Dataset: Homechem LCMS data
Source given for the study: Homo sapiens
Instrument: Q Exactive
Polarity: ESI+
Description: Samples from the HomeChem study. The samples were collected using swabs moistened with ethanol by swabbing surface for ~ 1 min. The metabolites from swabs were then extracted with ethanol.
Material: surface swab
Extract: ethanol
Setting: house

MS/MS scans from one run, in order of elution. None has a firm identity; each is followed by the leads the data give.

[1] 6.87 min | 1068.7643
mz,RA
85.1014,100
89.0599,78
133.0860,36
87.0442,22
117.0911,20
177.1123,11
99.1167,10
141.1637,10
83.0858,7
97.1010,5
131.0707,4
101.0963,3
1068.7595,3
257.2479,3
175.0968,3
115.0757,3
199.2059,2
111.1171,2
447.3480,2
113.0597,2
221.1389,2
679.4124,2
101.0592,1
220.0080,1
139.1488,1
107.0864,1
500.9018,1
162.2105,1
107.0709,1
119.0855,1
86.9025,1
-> Tentatively CCCCCCCCCCCCCCOCCOCCOCCOCCOCCOCCOCCOCCOCCOCCOCCOCCOCCOCCOCCOCCOCCOCCOCCO or a related isomer (C52H106O20, [M+NH4]+).
Annotated peaks: 83.0858: C6H11+; 85.1014: C6H13+; 87.0442: C4H7O2+; 89.0599: C4H9O2+; 97.1010: C7H13+; 99.1167: C7H15+; 117.0911: C6H13O2+; 133.0860: C6H13O3+; 141.1637: C10H21+; 177.1123: C8H17O4+; 1068.7595: precursor
Structure candidates for C52H106O20 [M+NH4]+, most likely first: CCCCCCCCCCCCCCOCCOCCOCCOCCOCCOCCOCCOCCOCCOCCOCCOCCOCCOCCOCCOCCOCCOCCOCCO: 34%; something else: 66%

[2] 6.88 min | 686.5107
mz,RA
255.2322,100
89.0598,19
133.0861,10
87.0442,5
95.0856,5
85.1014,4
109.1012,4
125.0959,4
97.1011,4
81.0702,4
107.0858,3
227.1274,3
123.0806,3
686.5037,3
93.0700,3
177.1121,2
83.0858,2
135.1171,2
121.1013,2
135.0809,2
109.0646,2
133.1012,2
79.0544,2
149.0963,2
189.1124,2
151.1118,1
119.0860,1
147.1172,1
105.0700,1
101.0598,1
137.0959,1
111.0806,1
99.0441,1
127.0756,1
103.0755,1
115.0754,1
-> Small ions: 133.0861 C6H13O3+, 89.0598 C4H9O2+. Commonly read as 89.0598 (polyethylene glycol unit), though other structures fit. No formula scored well. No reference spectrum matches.

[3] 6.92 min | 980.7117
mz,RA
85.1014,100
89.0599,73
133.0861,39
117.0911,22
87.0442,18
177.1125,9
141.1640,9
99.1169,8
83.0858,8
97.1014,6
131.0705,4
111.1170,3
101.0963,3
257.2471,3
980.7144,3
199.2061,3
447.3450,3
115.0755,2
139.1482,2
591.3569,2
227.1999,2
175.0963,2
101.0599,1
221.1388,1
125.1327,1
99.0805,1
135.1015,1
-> Ion C48H102NO18+, likely [M+NH4]+ of C48H98O18; structure open. Likely class: Organooxygen compounds.
Annotated peaks: 83.0858: C6H11+; 85.1014: C6H13+; 87.0442: C4H7O2+; 89.0599: C4H9O2+; 97.1014: C7H13+; 99.1169: C7H15+; 117.0911: C6H13O2+; 133.0861: C6H13O3+; 141.1640: C10H21+; 177.1125: C8H17O4+; 980.7144: precursor
Structure candidates for C48H98O18 [M+NH4]+, most likely first: CCCCCCCCCCOCC(C)OCC(C)OCC(C)OCC(C)OCCOCCOCCOCCOCCOCCOCCOCCOCCOCCOCCOCCOCCO (in silico): 12%; something else: 88%

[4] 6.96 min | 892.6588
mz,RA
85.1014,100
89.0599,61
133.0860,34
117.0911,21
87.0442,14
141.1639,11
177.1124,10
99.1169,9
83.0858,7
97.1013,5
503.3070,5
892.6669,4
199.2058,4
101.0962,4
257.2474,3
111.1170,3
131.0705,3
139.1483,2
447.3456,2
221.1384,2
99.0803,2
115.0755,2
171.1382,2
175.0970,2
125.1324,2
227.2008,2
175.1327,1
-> Tentatively CCCCCCCCCCCCCCOCCOCCOCCOCCOCCOCCOCCOCCOCCOCCOCCOCCOCCOCCOCCO or a related isomer (C44H90O16, [M+NH4]+).
Annotated peaks: 83.0858: C6H11+; 85.1014: C6H13+; 87.0442: C4H7O2+; 89.0599: C4H9O2+; 97.1013: C7H13+; 99.1169: C7H15+; 117.0911: C6H13O2+; 133.0860: C6H13O3+; 141.1639: C10H21+; 177.1124: C8H17O4+; 503.3070: C22H47O12+; 892.6669: precursor
Structure candidates for C44H90O16 [M+NH4]+, most likely first: CCCCCCCCCCCCCCOCCOCCOCCOCCOCCOCCOCCOCCOCCOCCOCCOCCOCCOCCOCCO: 33%; something else: 67%

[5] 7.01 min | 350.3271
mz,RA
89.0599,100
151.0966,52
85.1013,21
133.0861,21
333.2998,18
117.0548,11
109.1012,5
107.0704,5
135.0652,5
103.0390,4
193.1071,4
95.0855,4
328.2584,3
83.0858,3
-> Tentatively 2-[2-(2-tridecoxyethoxy)ethoxy]ethanol, CCCCCCCCCCCCCOCCOCCOCCO or a related isomer (C19H40O4, [M+NH4]+).
Annotated peaks: 85.1013: C6H13+; 103.0390: C4H7O3+; 107.0704: C4H11O3+; 109.1012: C8H13+; 117.0548: C5H9O3+; 135.0652: C5H11O4+; 151.0966: C6H15O4+; 333.2998: C19H41O4+ (NH3 lost)
Structure candidates for C19H40O4 [M+NH4]+, most likely first: 2-[2-(2-tridecoxyethoxy)ethoxy]ethanol, CCCCCCCCCCCCCOCCOCCOCCO: 54%; 2-[2-[2-(11-methyldodecoxy)ethoxy]ethoxy]ethanol, CC(C)CCCCCCCCCCOCCOCCOCCO: 7%; something else: 39%

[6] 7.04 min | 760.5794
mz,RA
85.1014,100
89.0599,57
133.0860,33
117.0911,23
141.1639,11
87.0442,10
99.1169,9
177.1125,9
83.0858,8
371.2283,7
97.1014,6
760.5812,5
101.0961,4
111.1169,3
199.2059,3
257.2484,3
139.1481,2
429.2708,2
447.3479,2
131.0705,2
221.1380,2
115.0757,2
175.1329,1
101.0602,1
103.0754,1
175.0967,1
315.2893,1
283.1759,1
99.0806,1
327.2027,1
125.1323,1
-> Ion C38H82NO13+, likely [M+NH4]+ of C38H78O13; structure open.
Annotated peaks: 83.0858: C6H11+; 85.1014: C6H13+; 87.0442: C4H7O2+; 89.0599: C4H9O2+; 97.1014: C7H13+; 99.1169: C7H15+; 101.0961: C6H13O+; 117.0911: C6H13O2+; 133.0860: C6H13O3+; 141.1639: C10H21+; 177.1125: C8H17O4+; 371.2283: C16H35O9+; 760.5812: precursor
Structure candidates for C38H78O13 [M+NH4]+, most likely first: CCCCCCCCCCOCC(C)OCC(C)OCC(C)OCC(C)OCCOCCOCCOCCOCCOCCOCCOCCO (in silico): 19%; something else: 81%

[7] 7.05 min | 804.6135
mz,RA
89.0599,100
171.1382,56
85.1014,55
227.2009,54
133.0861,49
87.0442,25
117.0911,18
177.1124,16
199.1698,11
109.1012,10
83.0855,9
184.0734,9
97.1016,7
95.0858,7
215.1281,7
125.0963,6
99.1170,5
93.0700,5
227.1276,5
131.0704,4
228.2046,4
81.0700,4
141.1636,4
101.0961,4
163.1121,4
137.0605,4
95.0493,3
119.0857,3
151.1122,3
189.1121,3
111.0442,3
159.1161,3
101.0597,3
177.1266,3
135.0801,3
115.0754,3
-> Small ions: 171.1382 C10H19O2+, 133.0861 C6H13O3+, 125.0963 C8H13O+, 117.0911 C6H13O2+, 109.1012 C8H13+, 99.1170 C7H15+, 97.1016 C7H13+, 95.0858 C7H11+, 89.0599 C4H9O2+, 87.0442 C4H7O2+, 85.1014 C6H13+, 83.0855 C6H11+. Commonly read as 133.0861 (polyethylene glycol unit), 89.0599 (polyethylene glycol unit), though other structures fit. No formula scored well. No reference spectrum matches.

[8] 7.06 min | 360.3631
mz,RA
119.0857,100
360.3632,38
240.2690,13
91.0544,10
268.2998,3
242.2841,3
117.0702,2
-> Tentatively (4-ethylphenyl)methyl-dimethyl-tetradecylazanium, CCCCCCCCCCCCCC[N+](C)(C)Cc1ccc(CC)cc1 or a related isomer (C25H46N, [M]+).
Annotated peaks: 91.0544: C7H7+; 119.0857: C9H11+; 240.2690: C16H34N+; 360.3632: precursor
Structure candidates for C25H46N [M]+, most likely first: (4-ethylphenyl)methyl-dimethyl-tetradecylazanium, CCCCCCCCCCCCCC[N+](C)(C)Cc1ccc(CC)cc1: 62%; something else: 38%

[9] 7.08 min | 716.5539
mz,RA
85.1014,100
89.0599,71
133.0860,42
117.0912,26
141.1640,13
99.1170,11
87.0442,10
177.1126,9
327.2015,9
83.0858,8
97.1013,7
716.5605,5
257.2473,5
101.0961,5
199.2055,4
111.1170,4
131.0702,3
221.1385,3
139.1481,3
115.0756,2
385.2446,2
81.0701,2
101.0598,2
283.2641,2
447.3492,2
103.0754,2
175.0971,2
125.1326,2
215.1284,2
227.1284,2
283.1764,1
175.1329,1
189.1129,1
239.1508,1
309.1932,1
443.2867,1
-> Ion C36H78NO12+, likely [M+NH4]+ of C36H74O12; structure open.
Annotated peaks: 83.0858: C6H11+; 85.1014: C6H13+; 87.0442: C4H7O2+; 89.0599: C4H9O2+; 97.1013: C7H13+; 99.1170: C7H15+; 101.0961: C6H13O+; 117.0912: C6H13O2+; 133.0860: C6H13O3+; 141.1640: C10H21+; 177.1126: C8H17O4+; 199.2055: C13H27O+; 257.2473: C16H33O2+; 327.2015: C14H31O8+; 716.5605: precursor
Structure candidates for C36H74O12 [M+NH4]+, most likely first: CCCCCCCCCCOCC(C)OCC(C)OCC(C)OCC(C)OCCOCCOCCOCCOCCOCCOCCO (in silico): 18%; something else: 82%

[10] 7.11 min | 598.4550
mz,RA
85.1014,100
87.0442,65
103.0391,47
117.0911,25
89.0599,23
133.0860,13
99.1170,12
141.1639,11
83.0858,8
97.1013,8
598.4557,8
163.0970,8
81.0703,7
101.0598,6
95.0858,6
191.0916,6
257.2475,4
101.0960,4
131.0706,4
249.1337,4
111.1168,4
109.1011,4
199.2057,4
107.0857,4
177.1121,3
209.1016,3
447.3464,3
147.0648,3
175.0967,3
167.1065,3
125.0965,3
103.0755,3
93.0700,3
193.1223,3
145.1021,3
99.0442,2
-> Ion C30H64NO10+, likely [M+NH4]+ of C30H60O10; structure open. This scan alone may not settle the call.
Annotated peaks: 81.0703: C6H9+; 83.0858: C6H11+; 85.1014: C6H13+; 87.0442: C4H7O2+; 89.0599: C4H9O2+; 95.0858: C7H11+; 97.1013: C7H13+; 99.1170: C7H15+; 101.0598: C5H9O2+; 103.0391: C4H7O3+; 117.0911: C6H13O2+; 133.0860: C6H13O3+; 141.1639: C10H21+; 163.0970: C7H15O4+; 191.0916: C8H15O5+; 257.2475: C16H33O2+; 598.4557: precursor
Structure candidates for C30H60O10 [M+NH4]+, most likely first: CCCCCCCCCCCCCC(=O)OCCOCCOCCOCCOCCOCCOCCOCCO: 38%; something else: 62%

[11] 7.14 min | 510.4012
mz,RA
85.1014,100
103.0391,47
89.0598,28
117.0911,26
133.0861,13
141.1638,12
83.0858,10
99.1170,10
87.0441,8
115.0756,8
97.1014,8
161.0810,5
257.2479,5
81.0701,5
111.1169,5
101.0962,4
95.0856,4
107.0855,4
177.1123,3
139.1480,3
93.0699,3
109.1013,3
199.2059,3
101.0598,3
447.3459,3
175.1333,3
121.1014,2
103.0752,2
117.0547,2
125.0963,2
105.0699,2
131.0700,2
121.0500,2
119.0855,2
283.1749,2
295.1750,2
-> Ion C26H56NO8+, likely [M+NH4]+ of C26H52O8; structure open. This scan alone may not settle the call.
Annotated peaks: 81.0701: C6H9+; 83.0858: C6H11+; 85.1014: C6H13+; 87.0441: C4H7O2+; 89.0598: C4H9O2+; 97.1014: C7H13+; 99.1170: C7H15+; 103.0391: C4H7O3+; 111.1169: C8H15+; 115.0756: C6H11O2+; 117.0911: C6H13O2+; 133.0861: C6H13O3+; 141.1638: C10H21+; 161.0810: C7H13O4+; 257.2479: C16H33O2+
Structure candidates for C26H52O8 [M+NH4]+, most likely first: CCCCCCCCCCCCCCOCCOCCOCCOCCOCCOCC(=O)O: 10%; something else: 90%

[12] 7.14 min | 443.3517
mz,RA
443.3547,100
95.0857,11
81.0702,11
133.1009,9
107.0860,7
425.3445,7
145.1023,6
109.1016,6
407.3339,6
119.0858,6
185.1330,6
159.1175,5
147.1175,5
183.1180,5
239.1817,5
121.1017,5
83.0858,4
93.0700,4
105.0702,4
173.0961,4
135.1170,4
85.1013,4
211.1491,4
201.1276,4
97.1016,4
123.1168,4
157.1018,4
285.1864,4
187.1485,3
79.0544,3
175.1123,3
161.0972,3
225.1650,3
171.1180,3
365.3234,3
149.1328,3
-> Ion formula C29H47O3+; adduct and structure open. This scan alone may not settle the call.
Annotated peaks: 79.0544: C6H7+; 81.0702: C6H9+; 83.0858: C6H11+; 85.1013: C6H13+; 93.0700: C7H9+; 95.0857: C7H11+; 97.1016: C7H13+; 105.0702: C8H9+; 107.0860: C8H11+; 109.1016: C8H13+; 119.0858: C9H11+; 121.1017: C9H13+; 123.1168: C9H15+; 133.1009: C10H13+; 135.1170: C10H15+; 145.1023: C11H13+; 147.1175: C11H15+; 149.1328: C11H17+; 157.1018: C12H13+; 159.1175: C12H15+; 161.0972: C11H13O+; 171.1180: C13H15+; 173.0961: C12H13O+; 175.1123: C12H15O+; 183.1180: C14H15+; 185.1330: C14H17+; 187.1485: C14H19+; 201.1276: C14H17O+; 211.1491: C16H19+; 225.1650: C17H21+; 285.1864: C19H25O2+; 443.3547: precursor

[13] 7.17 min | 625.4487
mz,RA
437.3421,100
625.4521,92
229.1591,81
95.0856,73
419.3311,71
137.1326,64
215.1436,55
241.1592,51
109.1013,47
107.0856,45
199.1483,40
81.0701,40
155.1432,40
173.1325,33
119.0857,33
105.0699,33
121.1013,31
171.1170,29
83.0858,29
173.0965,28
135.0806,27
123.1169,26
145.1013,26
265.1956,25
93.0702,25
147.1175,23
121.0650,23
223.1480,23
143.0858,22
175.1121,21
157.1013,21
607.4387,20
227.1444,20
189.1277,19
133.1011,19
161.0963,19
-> Losses from the precursor: H2O to 607.4387. Ranked ion formulas (unconfirmed): C39H61O6+ (score 0.75, explains 100%). The first would be C39H60O6 as [M+H]+. If C39H61O6+: assigned ions: 607.4387 C39H59O5+, 437.3421 C30H45O2+, 419.3311 C30H43O+, 265.1956 C20H25+, 241.1592 C17H21O+, 229.1591 C16H21O+, 223.1480 C17H19+, 215.1436 C15H19O+, 199.1483 C15H19+, 189.1277 C13H17O+, 175.1121 C12H15O+, 173.1325 C13H17+, 173.0965 C12H13O+, 171.1170 C13H15+, 161.0963 C11H13O+, 157.1013 C12H13+, 155.1432 C10H19O+, 147.1175 C11H15+, 145.1013 C11H13+, 143.0858 C11H11+, 137.1326 C10H17+, 135.0806 C9H11O+, 133.1011 C10H13+, 123.1169 C9H15+, 121.1013 C9H13+, 121.0650 C8H9O+, 119.0857 C9H11+, 109.1013 C8H13+, 107.0856 C8H11+, 105.0699 C8H9+, 95.0856 C7H11+, 93.0702 C7H9+, 83.0858 C6H11+, 81.0701 C6H9+. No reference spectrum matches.

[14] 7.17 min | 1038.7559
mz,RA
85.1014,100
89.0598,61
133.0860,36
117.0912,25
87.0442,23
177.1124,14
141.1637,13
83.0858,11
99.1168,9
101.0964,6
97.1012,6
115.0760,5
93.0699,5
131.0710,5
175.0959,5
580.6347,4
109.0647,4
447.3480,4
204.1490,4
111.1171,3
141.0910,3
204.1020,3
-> Ion formula probably C51H108NO19+.
Annotated peaks: 83.0858: C6H11+; 85.1014: C6H13+; 87.0442: C4H7O2+; 89.0598: C4H9O2+; 93.0699: C7H9+; 97.1012: C7H13+; 99.1168: C7H15+; 101.0964: C6H13O+; 115.0760: C6H11O2+; 117.0912: C6H13O2+; 131.0710: C6H11O3+; 133.0860: C6H13O3+; 141.1637: C10H21+; 175.0959: C8H15O4+; 177.1124: C8H17O4+
Structure candidates for C51H104O19 [M+NH4]+, most likely first: CCCCCCCCCCCCCCCOCCOCCOCCOCCOCCOCCOCCOCCOCCOCCOCCOCCOCCOCCOCCOCCOCCOCCO: 19%; CCCCCCCCCCCCCOCC(C)OCC(C)OCCOCCOCCOCCOCCOCCOCCOCCOCCOCCOCCOCCOCCOCCOCCOCCO (in silico): 3%; CCCCCCCCCCCCCOCCOCCOCCOCCOCCOCCOCCOCCOCCOCCOCCOCCOCCOCCOCCOCCOCCOCCOCC (in silico): 3%; something else: 75%

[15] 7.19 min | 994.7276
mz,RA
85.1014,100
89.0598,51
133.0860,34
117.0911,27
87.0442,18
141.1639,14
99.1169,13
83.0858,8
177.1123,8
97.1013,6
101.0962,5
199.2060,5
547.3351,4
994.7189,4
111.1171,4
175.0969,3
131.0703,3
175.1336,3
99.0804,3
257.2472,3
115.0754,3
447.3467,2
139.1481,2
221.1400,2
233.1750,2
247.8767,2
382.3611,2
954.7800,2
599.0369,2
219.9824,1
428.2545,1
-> Ion C49H104NO18+, likely [M+NH4]+ of C49H100O18; structure open.
Annotated peaks: 83.0858: C6H11+; 85.1014: C6H13+; 87.0442: C4H7O2+; 89.0598: C4H9O2+; 97.1013: C7H13+; 99.1169: C7H15+; 101.0962: C6H13O+; 117.0911: C6H13O2+; 133.0860: C6H13O3+; 141.1639: C10H21+; 177.1123: C8H17O4+; 199.2060: C13H27O+; 547.3351: C24H51O13+; 994.7189: precursor
Structure candidates for C49H100O18 [M+NH4]+, most likely first: CCCCCCCCCCCCCCCOCCOCCOCCOCCOCCOCCOCCOCCOCCOCCOCCOCCOCCOCCOCCOCCOCCO: 44%; something else: 56%

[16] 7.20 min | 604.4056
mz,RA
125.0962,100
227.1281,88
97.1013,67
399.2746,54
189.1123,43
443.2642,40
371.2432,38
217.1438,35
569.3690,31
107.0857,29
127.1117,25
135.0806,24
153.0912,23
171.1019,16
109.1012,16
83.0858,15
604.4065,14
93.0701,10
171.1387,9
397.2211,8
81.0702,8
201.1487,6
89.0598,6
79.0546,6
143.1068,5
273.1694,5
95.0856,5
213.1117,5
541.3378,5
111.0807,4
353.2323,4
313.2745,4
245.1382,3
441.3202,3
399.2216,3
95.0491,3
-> Ion C31H58NO10+, likely [M+NH4]+ of C31H54O10; structure open.
Annotated peaks: 79.0546: C6H7+; 81.0702: C6H9+; 83.0858: C6H11+; 89.0598: C4H9O2+; 93.0701: C7H9+; 95.0856: C7H11+; 97.1013: C7H13+; 107.0857: C8H11+; 109.1012: C8H13+; 111.0807: C7H11O+; 125.0962: C8H13O+; 127.1117: C8H15O+; 135.0806: C9H11O+; 143.1068: C8H15O2+; 153.0912: C9H13O2+; 171.1019: C9H15O3+; 171.1387: C10H19O2+; 189.1123: C9H17O4+; 201.1487: C11H21O3+; 213.1117: C11H17O4+; 217.1438: C11H21O4+; 227.1281: C12H19O4+; 273.1694: C14H25O5+; 353.2323: C20H33O5+; 371.2432: C20H35O6+; 399.2746: C22H39O6+; 443.2642: C23H39O8+; 541.3378: C29H49O9+ (C2H9NO lost); 569.3690: C31H53O9+ (H2O + NH3 lost); 604.4065: precursor
